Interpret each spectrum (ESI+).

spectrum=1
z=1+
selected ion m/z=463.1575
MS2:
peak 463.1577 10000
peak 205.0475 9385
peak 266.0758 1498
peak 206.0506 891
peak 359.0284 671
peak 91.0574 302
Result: [M+Na]+ of C21H28O10; best candidate, uncertain: COc1cc(C(O)C(CO)Oc2c(OC)cc(C(O)C(O)CO)cc2OC)ccc1O. Estimated probability 0.57. Retention 98 s.
Possible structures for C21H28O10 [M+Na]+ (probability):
- COc1cc(C(O)C(CO)Oc2c(OC)cc(C(O)C(O)CO)cc2OC)ccc1O, p=0.57
- other, p=0.43
Fragment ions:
- 463.1577: precursor
- 266.0758: C11H15NaO6+•
- 205.0475: C9H10NaO4+

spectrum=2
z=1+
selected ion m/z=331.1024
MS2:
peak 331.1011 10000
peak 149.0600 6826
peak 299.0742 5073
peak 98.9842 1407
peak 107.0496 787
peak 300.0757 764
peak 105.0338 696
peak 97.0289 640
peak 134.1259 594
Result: Fragments with one fitting formula: 107.0496 C7H7O+, 97.0289 C5H5O2+. Retention 97 s.

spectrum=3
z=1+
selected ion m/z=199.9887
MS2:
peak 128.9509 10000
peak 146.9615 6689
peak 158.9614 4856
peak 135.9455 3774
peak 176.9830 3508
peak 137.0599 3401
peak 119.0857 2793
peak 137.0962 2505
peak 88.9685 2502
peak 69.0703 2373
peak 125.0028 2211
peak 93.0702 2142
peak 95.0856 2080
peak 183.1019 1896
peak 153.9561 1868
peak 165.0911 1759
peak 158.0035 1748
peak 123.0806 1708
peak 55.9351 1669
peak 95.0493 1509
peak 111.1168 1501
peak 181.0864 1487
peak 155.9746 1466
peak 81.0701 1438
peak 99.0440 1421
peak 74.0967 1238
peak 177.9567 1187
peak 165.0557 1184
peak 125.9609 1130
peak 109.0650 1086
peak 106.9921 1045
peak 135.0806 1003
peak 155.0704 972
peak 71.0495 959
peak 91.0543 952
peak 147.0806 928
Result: Reads as inorganic or metal-containing ion. This scan alone may not settle the call. Estimated probability 0.78. Retention 89 s.

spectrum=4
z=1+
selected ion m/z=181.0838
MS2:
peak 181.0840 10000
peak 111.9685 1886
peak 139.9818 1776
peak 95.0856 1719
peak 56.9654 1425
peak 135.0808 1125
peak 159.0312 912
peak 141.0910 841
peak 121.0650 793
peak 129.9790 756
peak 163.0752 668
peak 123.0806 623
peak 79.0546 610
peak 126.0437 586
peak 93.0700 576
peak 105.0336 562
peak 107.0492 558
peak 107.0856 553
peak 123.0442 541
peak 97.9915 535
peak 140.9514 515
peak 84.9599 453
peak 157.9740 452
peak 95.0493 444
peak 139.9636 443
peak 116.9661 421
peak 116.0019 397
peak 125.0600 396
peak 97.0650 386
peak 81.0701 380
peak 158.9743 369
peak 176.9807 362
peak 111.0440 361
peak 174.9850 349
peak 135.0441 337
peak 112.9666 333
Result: Tentative composition C8H14NaO3+. The call may need more than this one scan. Retention 90 s.

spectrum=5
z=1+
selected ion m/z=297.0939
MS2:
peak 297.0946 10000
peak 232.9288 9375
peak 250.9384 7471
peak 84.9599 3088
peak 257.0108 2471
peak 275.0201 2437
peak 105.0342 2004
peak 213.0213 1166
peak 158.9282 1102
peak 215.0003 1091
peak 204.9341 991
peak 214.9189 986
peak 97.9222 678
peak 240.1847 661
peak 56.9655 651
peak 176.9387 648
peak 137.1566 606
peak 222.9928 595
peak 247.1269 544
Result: Reads as inorganic or metal-containing ion. Estimated probability 0.80. Retention 95 s.

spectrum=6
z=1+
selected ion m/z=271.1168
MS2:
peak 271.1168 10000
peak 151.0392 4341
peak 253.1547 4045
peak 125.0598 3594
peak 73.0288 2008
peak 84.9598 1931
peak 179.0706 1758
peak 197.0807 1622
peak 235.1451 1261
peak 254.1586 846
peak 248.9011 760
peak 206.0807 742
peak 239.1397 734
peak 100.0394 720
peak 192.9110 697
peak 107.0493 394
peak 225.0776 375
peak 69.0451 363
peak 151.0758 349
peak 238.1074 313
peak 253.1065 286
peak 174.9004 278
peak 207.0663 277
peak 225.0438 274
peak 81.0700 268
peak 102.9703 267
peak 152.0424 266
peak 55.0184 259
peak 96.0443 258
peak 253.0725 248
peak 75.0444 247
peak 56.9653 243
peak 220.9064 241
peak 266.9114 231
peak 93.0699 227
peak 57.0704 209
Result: Mass differences fit C6H10O4 to 125.0598. Fragments with one fitting formula: 100.0394 C4H6NO2+, 93.0699 C7H9+, 81.0700 C6H9+, 75.0444 C3H7O2+, 73.0288 C3H5O2+, 69.0451 C3H5N2+, 55.0184 C3H3O+. Retention 98 s.

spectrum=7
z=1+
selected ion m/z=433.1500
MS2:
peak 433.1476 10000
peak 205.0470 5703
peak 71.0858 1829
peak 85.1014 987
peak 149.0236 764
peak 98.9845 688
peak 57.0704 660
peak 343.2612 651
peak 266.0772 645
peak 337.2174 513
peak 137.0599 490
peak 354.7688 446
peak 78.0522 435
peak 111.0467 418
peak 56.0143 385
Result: Fragments with one fitting formula: 85.1014 C6H13+, 71.0858 C5H11+, 57.0704 C4H9+. Retention 91 s.

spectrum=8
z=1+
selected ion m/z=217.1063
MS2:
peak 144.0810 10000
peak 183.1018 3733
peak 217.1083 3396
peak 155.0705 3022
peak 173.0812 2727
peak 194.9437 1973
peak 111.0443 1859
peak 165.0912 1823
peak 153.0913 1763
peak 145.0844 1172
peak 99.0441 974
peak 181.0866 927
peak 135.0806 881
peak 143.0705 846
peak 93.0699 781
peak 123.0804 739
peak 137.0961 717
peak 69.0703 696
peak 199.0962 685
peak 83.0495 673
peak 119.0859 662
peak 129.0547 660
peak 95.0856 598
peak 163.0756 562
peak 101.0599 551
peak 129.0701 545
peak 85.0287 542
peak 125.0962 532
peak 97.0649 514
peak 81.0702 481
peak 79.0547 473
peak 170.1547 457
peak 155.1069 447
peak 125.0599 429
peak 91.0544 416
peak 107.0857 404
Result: Tentative composition C9H14N4NaO+. This scan alone may not settle the call. Some main peaks are unassigned, so the spectrum may be mixed. Retention 96 s.

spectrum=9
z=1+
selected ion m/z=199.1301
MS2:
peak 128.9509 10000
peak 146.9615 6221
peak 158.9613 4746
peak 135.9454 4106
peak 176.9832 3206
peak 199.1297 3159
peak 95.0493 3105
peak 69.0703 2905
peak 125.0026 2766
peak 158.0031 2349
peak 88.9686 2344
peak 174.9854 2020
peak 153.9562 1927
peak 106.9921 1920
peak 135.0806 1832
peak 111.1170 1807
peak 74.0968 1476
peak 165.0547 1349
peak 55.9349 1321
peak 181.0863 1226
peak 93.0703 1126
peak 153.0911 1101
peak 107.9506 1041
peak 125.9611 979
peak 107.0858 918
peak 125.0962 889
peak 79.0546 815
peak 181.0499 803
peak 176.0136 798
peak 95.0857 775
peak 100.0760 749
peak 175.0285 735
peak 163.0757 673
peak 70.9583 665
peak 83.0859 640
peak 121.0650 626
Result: Tentative composition C9H20NaO3+. Another ion of the same compound would help confirm this. Some main peaks are unassigned, so the spectrum may be mixed. Retention 93 s.

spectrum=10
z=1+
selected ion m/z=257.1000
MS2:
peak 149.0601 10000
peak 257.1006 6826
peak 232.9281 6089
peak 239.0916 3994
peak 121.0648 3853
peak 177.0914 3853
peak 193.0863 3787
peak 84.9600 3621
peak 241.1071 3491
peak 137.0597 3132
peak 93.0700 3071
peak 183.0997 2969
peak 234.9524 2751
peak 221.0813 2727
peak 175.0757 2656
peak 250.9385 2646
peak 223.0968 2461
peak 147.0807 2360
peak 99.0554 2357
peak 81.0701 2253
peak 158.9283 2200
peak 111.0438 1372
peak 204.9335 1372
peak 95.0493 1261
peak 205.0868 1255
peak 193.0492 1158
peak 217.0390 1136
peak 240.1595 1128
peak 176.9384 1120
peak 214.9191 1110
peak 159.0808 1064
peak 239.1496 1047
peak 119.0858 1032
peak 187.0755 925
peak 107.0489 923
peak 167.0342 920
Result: Mass differences fit C2H2O3 to 183.0997. Fragments with one fitting formula: 119.0858 C9H11+, 99.0554 C4H7N2O+, 93.0700 C7H9+, 81.0701 C6H9+. Retention 96 s.

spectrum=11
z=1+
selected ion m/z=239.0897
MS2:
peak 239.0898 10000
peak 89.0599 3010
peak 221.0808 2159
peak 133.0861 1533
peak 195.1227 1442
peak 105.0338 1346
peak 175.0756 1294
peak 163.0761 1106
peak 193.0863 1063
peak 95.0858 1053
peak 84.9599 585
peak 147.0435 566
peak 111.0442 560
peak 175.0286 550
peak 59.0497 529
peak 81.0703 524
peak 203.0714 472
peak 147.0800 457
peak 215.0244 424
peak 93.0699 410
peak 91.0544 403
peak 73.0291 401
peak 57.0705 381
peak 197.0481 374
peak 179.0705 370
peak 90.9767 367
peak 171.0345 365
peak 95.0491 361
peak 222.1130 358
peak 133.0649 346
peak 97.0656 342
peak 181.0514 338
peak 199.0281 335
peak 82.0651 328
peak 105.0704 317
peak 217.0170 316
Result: Tentative composition C10H16NaO5+. Another ion of the same compound would help confirm this. Estimated probability 0.66. Retention 93 s.
Fragment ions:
- 239.0898: precursor
- 179.0705: C10H11O3+ loss of H5NaO2
- 163.0761: C10H11O2+ loss of H5NaO3
- 147.0800: C10H11O+ loss of H5NaO4
- 147.0435: C9H7O2+ loss of CH9NaO3
- 133.0861: C6H13O3+
- 133.0649: C9H9O+
- 111.0442: C6H7O2+
- 105.0704: C8H9+
- 105.0338: C7H5O+
- 97.0656: C6H9O+
- 95.0858: C7H11+
- 95.0491: C6H7O+
- 93.0699: C7H9+
- 91.0544: C7H7+
- 89.0599: C4H9O2+
- 81.0703: C6H9+
- 73.0291: C3H5O2+
- 59.0497: C3H7O+
- 57.0705: C4H9+

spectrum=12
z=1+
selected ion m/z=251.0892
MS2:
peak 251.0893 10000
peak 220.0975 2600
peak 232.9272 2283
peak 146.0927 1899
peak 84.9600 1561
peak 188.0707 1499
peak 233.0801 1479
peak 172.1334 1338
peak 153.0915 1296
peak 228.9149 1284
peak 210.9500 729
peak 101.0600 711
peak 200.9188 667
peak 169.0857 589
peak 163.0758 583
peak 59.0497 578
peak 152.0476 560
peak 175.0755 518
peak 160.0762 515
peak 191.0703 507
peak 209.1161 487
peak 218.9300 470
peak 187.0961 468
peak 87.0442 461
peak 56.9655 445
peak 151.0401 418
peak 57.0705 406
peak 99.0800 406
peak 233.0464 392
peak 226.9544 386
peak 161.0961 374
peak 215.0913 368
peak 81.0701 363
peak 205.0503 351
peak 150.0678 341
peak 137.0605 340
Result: Mass differences fit H2O to 233.0801. Fragments with one fitting formula: 87.0442 C4H7O2+, 81.0701 C6H9+, 59.0497 C3H7O+, 57.0705 C4H9+. Retention 96 s.

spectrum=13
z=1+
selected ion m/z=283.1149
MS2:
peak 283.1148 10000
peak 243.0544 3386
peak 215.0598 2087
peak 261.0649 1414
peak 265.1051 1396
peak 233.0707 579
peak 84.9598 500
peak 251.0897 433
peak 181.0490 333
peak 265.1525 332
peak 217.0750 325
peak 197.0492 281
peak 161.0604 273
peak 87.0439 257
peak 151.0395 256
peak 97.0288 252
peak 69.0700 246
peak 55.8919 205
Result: Tentative composition C12H20NaO6+. Another ion of the same compound would help confirm this. Retention 89 s.

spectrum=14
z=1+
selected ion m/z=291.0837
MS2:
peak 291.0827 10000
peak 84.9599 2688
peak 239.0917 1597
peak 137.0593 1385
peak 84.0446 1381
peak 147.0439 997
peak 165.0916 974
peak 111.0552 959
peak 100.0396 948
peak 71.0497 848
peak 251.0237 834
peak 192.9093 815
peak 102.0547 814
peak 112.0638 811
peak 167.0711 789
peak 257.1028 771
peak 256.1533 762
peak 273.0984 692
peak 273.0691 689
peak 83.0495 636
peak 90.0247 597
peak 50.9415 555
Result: Fragments with one fitting formula: 111.0552 C5H7N2O+, 102.0547 C4H8NO2+, 100.0396 C4H6NO2+, 84.0446 C4H6NO+, 83.0495 C5H7O+, 71.0497 C4H7O+. Often a marker: 84.0446 (glutamate or glutamine fragment); isomers are possible. Retention 92 s.

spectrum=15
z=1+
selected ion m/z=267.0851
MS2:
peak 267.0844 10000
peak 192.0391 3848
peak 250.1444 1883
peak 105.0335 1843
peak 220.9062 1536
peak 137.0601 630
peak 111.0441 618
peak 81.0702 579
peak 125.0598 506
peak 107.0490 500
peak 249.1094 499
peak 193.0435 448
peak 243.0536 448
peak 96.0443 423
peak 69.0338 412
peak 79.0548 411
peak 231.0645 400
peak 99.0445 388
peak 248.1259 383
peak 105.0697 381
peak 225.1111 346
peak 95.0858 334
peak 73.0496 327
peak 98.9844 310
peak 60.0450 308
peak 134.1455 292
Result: Mass differences fit 2 H2O to 231.0645, C6H10O5 to 105.0335. Fragments with one fitting formula: 105.0697 C8H9+, 99.0445 C5H7O2+, 95.0858 C7H11+, 81.0702 C6H9+, 79.0548 C6H7+, 60.0450 C2H6NO+. Retention 96 s.

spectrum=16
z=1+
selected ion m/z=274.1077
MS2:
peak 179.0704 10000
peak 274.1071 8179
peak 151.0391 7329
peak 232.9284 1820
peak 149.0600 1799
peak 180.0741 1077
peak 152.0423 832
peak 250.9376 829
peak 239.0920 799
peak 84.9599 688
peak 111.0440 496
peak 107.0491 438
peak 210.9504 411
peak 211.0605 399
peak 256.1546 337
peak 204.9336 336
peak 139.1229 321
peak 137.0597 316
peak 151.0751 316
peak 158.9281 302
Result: Tentative formulas, best first: C15H16NO4+ 0.54. If right, neutral C15H15NO4, [M+H]+. If C15H16NO4+: assigned ions: 179.0704 C10H11O3+, 151.0391 C8H7O3+, 149.0600 C9H9O2+, 111.0440 C6H7O2+, 107.0491 C7H7O+. Retention 97 s.

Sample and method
Acquired on: Q Exactive
Study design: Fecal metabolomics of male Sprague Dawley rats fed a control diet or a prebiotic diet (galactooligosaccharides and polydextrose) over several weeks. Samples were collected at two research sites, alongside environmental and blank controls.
This injection: run type: medium control; material: bedding
Data set: ONR RatStudy
MassIVE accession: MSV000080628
